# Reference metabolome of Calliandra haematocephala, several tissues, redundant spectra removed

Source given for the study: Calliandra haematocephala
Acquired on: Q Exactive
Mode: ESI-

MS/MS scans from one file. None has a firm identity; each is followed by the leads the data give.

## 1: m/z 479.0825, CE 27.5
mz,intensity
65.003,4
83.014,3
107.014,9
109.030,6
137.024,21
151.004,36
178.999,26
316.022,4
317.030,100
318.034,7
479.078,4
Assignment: Ion C21H19O13-, likely [M-H]- of C21H20O13; structure open.
Fragment ions: 65.003 = C4HO-; 109.030 = C6H5O2-; 137.024 = C7H5O3-; 317.030 = C15H9O8-; 479.078 = C21H19O13- (precursor)
Structure candidates for C21H20O13 [M-H]-, most likely first: Cannabiscitrin, O=c1c(O)c(-c2cc(O)c(O)c(OC3OC(CO)C(O)C(O)C3O)c2)oc2cc(O)cc(O)c12 (15%); other (85%)

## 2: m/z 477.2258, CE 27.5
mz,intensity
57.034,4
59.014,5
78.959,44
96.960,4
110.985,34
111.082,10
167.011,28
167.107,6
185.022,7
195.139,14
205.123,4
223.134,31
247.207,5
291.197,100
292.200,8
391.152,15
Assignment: Small ions: 111.082 C7H11O-, 59.014 C2H3O2-. No confident formula. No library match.

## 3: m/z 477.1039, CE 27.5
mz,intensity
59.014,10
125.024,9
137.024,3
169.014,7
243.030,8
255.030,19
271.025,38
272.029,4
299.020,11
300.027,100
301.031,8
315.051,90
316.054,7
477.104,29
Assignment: Tentatively Neochilenin, COc1c(-c2ccc(OC3OC(CO)C(O)C(O)C3O)c(O)c2)oc2cc(O)cc(O)c2c1=O or a related isomer (C22H22O12, [M-H]-).
Fragment ions: 59.014 = C2H3O2-; 125.024 = C6H5O3-; 169.014 = C7H5O5-; 243.030 = C13H7O5-; 300.027 = C15H8O7-•; 315.051 = C16H11O7-; 477.104 = C22H21O12- (precursor)

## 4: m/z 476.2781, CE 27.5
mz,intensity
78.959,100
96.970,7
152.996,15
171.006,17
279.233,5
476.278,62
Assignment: Likely GP-NAE 18:2, CCCCCC=CCC=CCCCCCCCC(=O)NCCOP(=O)(O)OCC(O)CO or a close isomer (C23H44NO7P, [M-H]-).
Fragment ions: 78.959 = O3P-; 96.970 = H2O4P-; 152.996 = C3H6O5P-; 171.006 = C3H8O6P-; 279.233 = C18H31O2-; 476.278 = C23H43NO7P- (precursor)
Structure candidates for C23H44NO7P [M-H]-, most likely first: GP-NAE 18:2, CCCCCC=CCC=CCCCCCCCC(=O)NCCOP(=O)(O)OCC(O)CO (78%); other (22%)

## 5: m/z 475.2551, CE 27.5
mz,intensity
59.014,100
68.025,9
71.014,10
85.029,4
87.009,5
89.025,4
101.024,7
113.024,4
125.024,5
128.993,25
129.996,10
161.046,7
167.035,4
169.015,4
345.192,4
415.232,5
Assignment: Ion formula probably C23H39O10-.
Fragment ions: 59.014 = C2H3O2-; 71.014 = C3H3O2-; 87.009 = C3H3O3-; 101.024 = C4H5O3-; 113.024 = C5H5O3-; 125.024 = C6H5O3-; 161.046 = C6H9O5-; 169.015 = C7H5O5-; 345.192 = C17H29O7-

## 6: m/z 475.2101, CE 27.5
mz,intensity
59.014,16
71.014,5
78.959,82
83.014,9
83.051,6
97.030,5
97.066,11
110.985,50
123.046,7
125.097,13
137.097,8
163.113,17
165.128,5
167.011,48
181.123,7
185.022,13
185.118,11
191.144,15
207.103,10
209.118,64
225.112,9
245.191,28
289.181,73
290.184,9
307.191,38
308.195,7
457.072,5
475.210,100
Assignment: Ion C22H36O9P-, likely [M-H]- of C22H37O9P; structure open.
Fragment ions: 59.014 = C2H3O2-; 71.014 = C3H3O2-; 78.959 = O3P-; 83.014 = C4H3O2-; 83.051 = C5H7O-; 97.030 = C5H5O2-; 97.066 = C6H9O-; 110.985 = CH4O4P-; 123.046 = C7H7O2-; 125.097 = C8H13O-; 137.097 = C9H13O-; 163.113 = C11H15O-; 165.128 = C11H17O-; 167.011 = C4H8O5P-; 181.123 = C11H17O2-; 185.022 = C4H10O6P-; 185.118 = C10H17O3-; 191.144 = C13H19O-; 207.103 = C12H15O3-; 209.118 = C12H17O3-; 245.191 = C17H25O-; 289.181 = C18H25O3-; 307.191 = C18H27O4-; 475.210 = C22H36O9P- (precursor)

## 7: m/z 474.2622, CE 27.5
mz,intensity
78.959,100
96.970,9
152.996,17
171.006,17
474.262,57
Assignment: Tentatively GP-NAE 18:3, CCC=CCC=CCC=CCCCCCCCC(=O)NCCOP(=O)(O)OCC(O)CO or a related isomer (C23H42NO7P, [M-H]-).
Fragment ions: 78.959 = O3P-; 96.970 = H2O4P-; 152.996 = C3H6O5P-; 171.006 = C3H8O6P-; 474.262 = C23H41NO7P- (precursor)
Structure candidates for C23H42NO7P [M-H]-, most likely first: GP-NAE 18:3, CCC=CCC=CCC=CCCCCCCCC(=O)NCCOP(=O)(O)OCC(O)CO (58%); CCC=CCC=CCC=CCCCCCCCC(=O)C(CN)OP(=O)(O)OCC(O)CO (6%); other (36%)

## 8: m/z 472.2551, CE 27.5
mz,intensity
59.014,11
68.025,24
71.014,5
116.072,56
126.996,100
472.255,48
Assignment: Ion formula probably C23H38NO9-.

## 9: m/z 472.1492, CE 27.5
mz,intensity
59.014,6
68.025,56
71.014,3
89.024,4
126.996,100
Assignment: Small ions: 68.025 C2H2N3-, 59.014 C2H3O2-. Tentative formulas, best first: C20H27ClN3O8-, score 0.11. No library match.

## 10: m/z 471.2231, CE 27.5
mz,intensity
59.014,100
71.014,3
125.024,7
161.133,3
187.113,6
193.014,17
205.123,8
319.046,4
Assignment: Ion formula probably C23H35O10-.
Fragment ions: 59.014 = C2H3O2-; 125.024 = C6H5O3-; 187.113 = C13H15O-; 193.014 = C9H5O5-; 205.123 = C13H17O2-

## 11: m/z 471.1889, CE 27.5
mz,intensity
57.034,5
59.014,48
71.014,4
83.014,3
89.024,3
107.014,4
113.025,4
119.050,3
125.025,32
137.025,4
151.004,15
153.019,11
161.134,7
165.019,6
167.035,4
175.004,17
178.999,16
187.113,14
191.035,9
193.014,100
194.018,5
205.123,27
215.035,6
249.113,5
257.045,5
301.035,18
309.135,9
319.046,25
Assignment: Small ions: 161.134 C12H17-, 125.025 C6H5O3-, 59.014 C2H3O2-. Tentative formulas, best first: C23H27N4O7-, score 0.28. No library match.

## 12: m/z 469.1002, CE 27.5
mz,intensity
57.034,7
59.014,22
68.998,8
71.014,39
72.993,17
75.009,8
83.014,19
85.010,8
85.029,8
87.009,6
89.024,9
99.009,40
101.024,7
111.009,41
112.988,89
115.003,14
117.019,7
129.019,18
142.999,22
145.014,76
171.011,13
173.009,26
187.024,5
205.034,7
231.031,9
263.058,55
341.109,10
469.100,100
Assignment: Small ions: 145.014 C5H5O5-, 142.999 C5H3O5-, 129.019 C5H5O4-, 115.003 C4H3O4-, 111.009 C5H3O3-, 101.024 C4H5O3-, 99.009 C4H3O3-, 89.024 C3H5O3-, 87.009 C3H3O3-, 85.029 C4H5O2-, 83.014 C4H3O2-, 75.009 C2H3O3-, 72.993 C2HO3-, 71.014 C3H3O2-, 59.014 C2H3O2-, 57.034 C3H5O-. No confident formula. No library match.

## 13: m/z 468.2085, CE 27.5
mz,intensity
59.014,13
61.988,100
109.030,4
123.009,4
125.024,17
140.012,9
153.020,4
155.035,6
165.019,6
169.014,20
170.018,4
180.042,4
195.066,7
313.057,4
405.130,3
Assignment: Small ions: 125.024 C6H5O3-, 59.014 C2H3O2-. No confident formula. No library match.

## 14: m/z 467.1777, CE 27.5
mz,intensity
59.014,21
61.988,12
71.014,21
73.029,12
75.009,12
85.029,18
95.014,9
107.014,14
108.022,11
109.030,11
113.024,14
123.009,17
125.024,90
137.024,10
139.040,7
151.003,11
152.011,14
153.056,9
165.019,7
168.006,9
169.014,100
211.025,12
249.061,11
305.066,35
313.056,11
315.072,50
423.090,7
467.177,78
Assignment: Small ions: 153.056 C8H9O3-, 139.040 C7H7O3-, 125.024 C6H5O3-, 113.024 C5H5O3-, 109.030 C6H5O2-, 95.014 C5H3O2-, 85.029 C4H5O2-, 75.009 C2H3O3-, 73.029 C3H5O2-, 71.014 C3H3O2-, 59.014 C2H3O2-. No confident formula. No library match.

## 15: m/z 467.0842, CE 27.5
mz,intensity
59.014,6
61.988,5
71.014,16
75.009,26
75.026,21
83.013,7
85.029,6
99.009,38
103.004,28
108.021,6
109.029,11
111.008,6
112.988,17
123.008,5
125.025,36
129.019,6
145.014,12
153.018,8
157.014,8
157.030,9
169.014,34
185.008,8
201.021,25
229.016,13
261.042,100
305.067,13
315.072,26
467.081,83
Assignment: Small ions: 125.025 C6H5O3-, 109.029 C6H5O2-, 103.004 C3H3O4-, 99.009 C4H3O3-, 85.029 C4H5O2-, 75.009 C2H3O3-, 71.014 C3H3O2-, 59.014 C2H3O2-. No confident formula. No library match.

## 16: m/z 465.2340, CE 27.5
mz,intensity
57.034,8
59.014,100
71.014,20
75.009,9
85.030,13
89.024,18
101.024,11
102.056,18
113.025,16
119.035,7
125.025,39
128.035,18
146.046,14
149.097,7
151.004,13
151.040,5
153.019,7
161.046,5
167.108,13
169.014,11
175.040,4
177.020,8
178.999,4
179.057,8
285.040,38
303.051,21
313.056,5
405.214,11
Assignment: Ion C21H37O11-, likely [M+CH3COO]- of C19H34O9; structure open.
Fragment ions: 57.034 = C3H5O-; 59.014 = C2H3O2-; 71.014 = C3H3O2-; 75.009 = C2H3O3-; 85.030 = C4H5O2-; 89.024 = C3H5O3-; 101.024 = C4H5O3-; 113.025 = C5H5O3-; 119.035 = C4H7O4-; 125.025 = C6H5O3-; 149.097 = C10H13O-; 151.040 = C8H7O3-; 153.019 = C7H5O4-; 161.046 = C6H9O5-; 167.108 = C10H15O2-; 169.014 = C7H5O5-; 175.040 = C10H7O3-; 177.020 = C9H5O4-; 179.057 = C6H11O6-; 405.214 = C19H33O9-

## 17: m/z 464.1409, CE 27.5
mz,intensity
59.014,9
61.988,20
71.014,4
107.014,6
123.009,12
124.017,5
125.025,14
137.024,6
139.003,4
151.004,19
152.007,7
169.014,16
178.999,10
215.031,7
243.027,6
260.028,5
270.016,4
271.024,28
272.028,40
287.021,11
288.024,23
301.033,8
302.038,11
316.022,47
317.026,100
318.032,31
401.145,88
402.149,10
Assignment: Small ions: 125.025 C6H5O3-, 59.014 C2H3O2-. No confident formula. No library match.

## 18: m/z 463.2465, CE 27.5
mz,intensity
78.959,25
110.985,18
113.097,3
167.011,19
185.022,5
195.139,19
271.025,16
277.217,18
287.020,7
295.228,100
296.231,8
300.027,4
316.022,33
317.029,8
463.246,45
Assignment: Ion C22H40O8P-, likely [M-H]- of C22H41O8P; structure open. Likely class: Glycerophospholipids.
Fragment ions: 78.959 = O3P-; 110.985 = CH4O4P-; 167.011 = C4H8O5P-; 185.022 = C4H10O6P-; 195.139 = C12H19O2-; 277.217 = C18H29O2-; 295.228 = C18H31O3-; 463.246 = C22H40O8P- (precursor)
Structure candidates for C22H41O8P [M-H]-, most likely first: CCCCCC1OC1CC=CCCCCCCCC(=O)OCC(O)COP(=O)(O)OC (in silico) (17%); CCCCCC(O)C=CC=CCCCCCCCC(=O)OC(CO)COP(=O)(O)OC (in silico) (3%); other (80%)

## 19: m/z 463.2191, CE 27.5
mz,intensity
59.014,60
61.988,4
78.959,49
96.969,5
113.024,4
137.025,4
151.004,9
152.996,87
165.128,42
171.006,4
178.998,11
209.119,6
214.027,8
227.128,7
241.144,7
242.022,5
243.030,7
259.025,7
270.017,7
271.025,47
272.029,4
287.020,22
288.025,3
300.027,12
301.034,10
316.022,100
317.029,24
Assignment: Ion formula probably C21H35O11-. Much of the strong signal is not assigned to this ion.
